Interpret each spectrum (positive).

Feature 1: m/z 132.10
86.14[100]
Ion formula probably C6H14NO2+. A better scan would help confirm this. The spectrum may be mixed. Retention 726 s. CE 35.

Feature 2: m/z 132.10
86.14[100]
Ion formula probably C6H14NO2+. A better scan would help confirm this. Retention 729 s. CE 35.

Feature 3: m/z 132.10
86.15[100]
Ion formula probably C6H14NO2+. A better scan would help confirm this. The spectrum may be mixed. Retention 730 s. CE 35.

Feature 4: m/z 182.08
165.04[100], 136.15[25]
The ion is C9H12NO3+. A better scan would help confirm this. Retention 732 s. CE 35.

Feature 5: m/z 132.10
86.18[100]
Ion formula probably C6H14NO2+. A better scan would help confirm this. Retention 732 s. CE 35.

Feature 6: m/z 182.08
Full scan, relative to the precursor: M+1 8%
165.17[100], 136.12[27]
The ion is C9H12NO3+. A better scan would help confirm this. Retention 734 s. CE 35.

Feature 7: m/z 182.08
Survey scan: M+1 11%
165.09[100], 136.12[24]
The ion is C9H12NO3+. A better scan would help confirm this. Retention 735 s. CE 35.

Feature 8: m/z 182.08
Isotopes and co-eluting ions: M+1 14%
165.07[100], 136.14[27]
The ion is C9H12NO3+. A better scan would help confirm this. Retention 737 s. CE 35.

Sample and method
Species named by the depositors: Brassica oleracea var. capitata
Acquired on: LTQ-FT (Thermo Fisher Scientific)
Run details: cultivar: Satsukiou; organism: Brassica oleracea var. capitata; tissue: leaf
Study: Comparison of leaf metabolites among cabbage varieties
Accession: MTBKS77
